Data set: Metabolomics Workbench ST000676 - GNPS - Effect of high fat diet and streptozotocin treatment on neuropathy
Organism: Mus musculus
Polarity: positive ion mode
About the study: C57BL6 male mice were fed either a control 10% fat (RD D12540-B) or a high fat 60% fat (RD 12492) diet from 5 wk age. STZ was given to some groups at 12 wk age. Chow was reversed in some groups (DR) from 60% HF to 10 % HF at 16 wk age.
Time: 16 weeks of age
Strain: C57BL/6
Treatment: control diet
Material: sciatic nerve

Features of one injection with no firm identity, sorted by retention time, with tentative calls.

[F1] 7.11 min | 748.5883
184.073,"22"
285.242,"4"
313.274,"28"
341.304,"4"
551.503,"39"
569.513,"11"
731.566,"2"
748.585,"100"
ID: Tentative formulas, best first: C41H82NO10+ (92% of fragment height). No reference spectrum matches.

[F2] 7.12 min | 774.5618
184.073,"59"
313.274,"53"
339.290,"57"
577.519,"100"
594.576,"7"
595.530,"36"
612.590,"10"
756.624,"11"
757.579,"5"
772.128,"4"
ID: Likely formula C42H80NO9P ([M+H]+, ion C42H81NO9P+). Class: Glycerophospholipids. Confidence 0.70.
Assigned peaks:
m/z 612.590 C38H78NO4+ (loss of C4H3O5P)
m/z 595.530 C37H71O5+ (loss of C5H10NO4P)
m/z 577.519 C37H69O4+ (loss of C5H12NO5P)
m/z 339.290 C21H39O3+
m/z 313.274 C19H37O3+
m/z 184.073 C5H15NO4P+

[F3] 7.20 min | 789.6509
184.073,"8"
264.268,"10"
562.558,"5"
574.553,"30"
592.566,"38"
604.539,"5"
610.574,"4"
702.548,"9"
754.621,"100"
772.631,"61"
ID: Ion formula probably C44H89N2O9+. Confidence 0.69.
Assigned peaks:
m/z 772.631 C44H86NO9+ (loss of NH3)
m/z 754.621 C44H84NO8+ (loss of H2O + NH3)
m/z 702.548 C39H76NO9+ (loss of C5H13N)
m/z 610.574 C38H76NO4+ (loss of C6H13NO5)
m/z 592.566 C38H74NO3+ (loss of C6H15NO6)
m/z 562.558 C37H72NO2+
m/z 264.268 C18H34N+

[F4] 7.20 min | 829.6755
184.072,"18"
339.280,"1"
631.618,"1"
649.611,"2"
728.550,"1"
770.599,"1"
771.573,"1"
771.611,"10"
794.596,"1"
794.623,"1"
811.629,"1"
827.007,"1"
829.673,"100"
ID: Ion formula probably C47H94N2O7P+. A better scan would help confirm this. Confidence 0.59.
Assigned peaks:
m/z 829.673 C47H94N2O7P+ precursor
m/z 631.618 C46H79+ (loss of CH15N2O7P)
m/z 184.072 C5H15NO4P+

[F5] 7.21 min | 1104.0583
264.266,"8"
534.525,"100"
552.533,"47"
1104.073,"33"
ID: Ion formula probably C70H139N2O6+. Much of the strong signal is not assigned to this ion.

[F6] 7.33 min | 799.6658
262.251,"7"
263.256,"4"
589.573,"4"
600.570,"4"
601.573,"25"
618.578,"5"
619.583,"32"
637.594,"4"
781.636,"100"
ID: Ion formula probably C46H92N2O6P+. A better scan would help confirm this. Confidence 0.72.
Assigned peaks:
m/z 781.636 C46H88NO6P+•
m/z 637.594 C44H77O2+ (loss of C2H15N2O4P)
m/z 619.583 C44H75O+ (loss of C2H17N2O5P)
m/z 618.578 C40H76NO3+ (loss of C6H16NO3P)
m/z 600.570 C40H74NO2+ (loss of C6H18NO4P)
m/z 589.573 C43H73+
m/z 262.251 C18H32N+

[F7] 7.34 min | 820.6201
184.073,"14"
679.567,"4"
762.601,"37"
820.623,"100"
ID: Ion formula probably C48H87NO7P+. A better scan would help confirm this.

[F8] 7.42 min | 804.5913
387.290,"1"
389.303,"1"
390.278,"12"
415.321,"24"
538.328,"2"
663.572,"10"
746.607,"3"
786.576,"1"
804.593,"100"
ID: A weak lead: PE O-42:7, C47H82NO7P, [M+H]+. Confidence 0.53.
Assigned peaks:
m/z 804.593 C47H83NO7P+ precursor
m/z 786.576 C47H81NO6P+ (loss of H2O)
m/z 663.572 C45H75O3+ (loss of C2H8NO4P)
m/z 538.328 C29H49NO6P+
m/z 415.321 C27H43O3+
m/z 389.303 C25H41O3+
m/z 387.290 C25H39O3+

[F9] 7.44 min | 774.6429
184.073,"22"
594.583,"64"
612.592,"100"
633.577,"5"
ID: Likely the lipid HexCer 38:0;O3 (C44H87NO9, [M+H]+). Confidence 0.74.
Assigned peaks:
m/z 633.577 C41H77O4+ (loss of C3H11NO5)
m/z 612.592 C38H78NO4+ (loss of C6H10O5)
m/z 594.583 C38H76NO3+ (loss of C6H12O6)
m/z 184.073 C9H12O4+•

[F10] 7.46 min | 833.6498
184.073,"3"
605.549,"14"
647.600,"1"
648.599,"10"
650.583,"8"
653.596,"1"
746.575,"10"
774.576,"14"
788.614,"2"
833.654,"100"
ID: Likely formula C47H91N2O6P ([M+Na]+, ion C47H91N2NaO6P+). Confidence 0.86.
Assigned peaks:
m/z 833.654 C47H91N2NaO6P+ precursor
m/z 788.614 C45H86N2NaO5P+•
m/z 774.576 C44H82NNaO6P+ (loss of C3H9N)

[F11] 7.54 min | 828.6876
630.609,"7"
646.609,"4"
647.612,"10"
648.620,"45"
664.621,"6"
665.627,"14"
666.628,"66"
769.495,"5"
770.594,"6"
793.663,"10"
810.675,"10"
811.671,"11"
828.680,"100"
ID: Precursor loses H2O to 810.675, C6H12O6 to 648.620. No formula scored well. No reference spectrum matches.

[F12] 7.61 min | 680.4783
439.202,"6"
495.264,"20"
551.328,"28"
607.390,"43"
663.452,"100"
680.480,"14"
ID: [M+NH4]+ of C42H63O4P; best candidate, uncertain: Tris(2,4-di-tert-butylphenyl)phosphate, CC(C)(C)c1ccc(OP(=O)(Oc2ccc(C(C)(C)C)cc2C(C)(C)C)Oc2ccc(C(C)(C)C)cc2C(C)(C)C)c(C(C)(C)C)c1. Class: Organic phosphoric acids and derivatives. Confidence 0.61.
Assigned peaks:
m/z 680.480 C42H67NO4P+ precursor
m/z 663.452 C42H64O4P+ (loss of NH3)
m/z 607.390 C38H56O4P+ (loss of C4H11N)
m/z 551.328 C34H48O4P+ (loss of C8H19N)
m/z 495.264 C30H40O4P+ (loss of C12H27N)
m/z 439.202 C26H32O4P+
Structure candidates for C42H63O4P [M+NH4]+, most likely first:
0.61 Tris(2,4-di-tert-butylphenyl)phosphate, CC(C)(C)c1ccc(OP(=O)(Oc2ccc(C(C)(C)C)cc2C(C)(C)C)Oc2ccc(C(C)(C)C)cc2C(C)(C)C)c(C(C)(C)C)c1
0.04 tris(3,5-ditert-butylphenyl) phosphate, CC(C)(C)c1cc(OP(=O)(Oc2cc(C(C)(C)C)cc(C(C)(C)C)c2)Oc2cc(C(C)(C)C)cc(C(C)(C)C)c2)cc(C(C)(C)C)c1
0.35 not listed

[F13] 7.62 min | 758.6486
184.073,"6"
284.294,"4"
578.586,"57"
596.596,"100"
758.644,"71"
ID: Likely the lipid HexCer 38:0;O2 (C44H87NO8, [M+H]+). Confidence 0.85.
Assigned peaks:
m/z 758.644 C44H88NO8+ precursor
m/z 596.596 C38H78NO3+ (loss of C6H10O5)
m/z 578.586 C38H76NO2+ (loss of C6H12O6)
m/z 284.294 C18H38NO+

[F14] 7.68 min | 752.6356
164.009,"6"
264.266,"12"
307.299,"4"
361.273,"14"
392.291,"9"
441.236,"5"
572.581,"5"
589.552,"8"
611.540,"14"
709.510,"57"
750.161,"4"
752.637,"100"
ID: Ion formula probably C45H86NO7+. Another ion of the same compound would help confirm this.

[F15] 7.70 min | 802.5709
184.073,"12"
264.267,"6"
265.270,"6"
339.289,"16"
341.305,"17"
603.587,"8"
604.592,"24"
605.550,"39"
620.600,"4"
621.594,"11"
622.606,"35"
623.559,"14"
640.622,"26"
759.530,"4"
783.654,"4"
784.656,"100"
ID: Composition C45H82NNaO7P+; not identified further. Another ion of the same compound would help confirm this.

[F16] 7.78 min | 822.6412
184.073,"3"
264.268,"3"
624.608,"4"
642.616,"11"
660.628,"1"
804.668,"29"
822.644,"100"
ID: Composition C46H89NNaO9+; not identified further. Another ion of the same compound would help confirm this.

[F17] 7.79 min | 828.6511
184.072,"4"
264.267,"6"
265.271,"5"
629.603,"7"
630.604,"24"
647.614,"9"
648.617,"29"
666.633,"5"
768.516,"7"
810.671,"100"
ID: Ion formula probably C47H91NO8P+. A better scan would help confirm this.

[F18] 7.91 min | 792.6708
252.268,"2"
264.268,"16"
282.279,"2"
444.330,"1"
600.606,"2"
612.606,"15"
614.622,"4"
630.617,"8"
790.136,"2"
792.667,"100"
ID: A weak lead: HexCer 42:2;O2, C48H91NO8, [M+H-H2O]+. Confidence 0.60.
Assigned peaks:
m/z 792.667 C48H90NO7+ precursor
m/z 630.617 C42H80NO2+ (loss of C6H10O5)
m/z 614.622 C42H80NO+ (loss of C6H10O6)
m/z 612.606 C42H78NO+ (loss of C6H12O6)
m/z 600.606 C41H78NO+ (loss of C7H12O6)
m/z 444.330 C24H46NO6+
m/z 282.279 C18H36NO+
m/z 264.268 C18H34N+
m/z 252.268 C17H34N+

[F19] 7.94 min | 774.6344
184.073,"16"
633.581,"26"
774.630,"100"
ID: Likely the lipid PC O-36:1 (C44H88NO7P, [M+H]+). Confidence 0.73.
Assigned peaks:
m/z 774.630 C44H89NO7P+ precursor
m/z 633.581 C41H77O4+ (loss of C3H12NO3P)
m/z 184.073 C5H15NO4P+
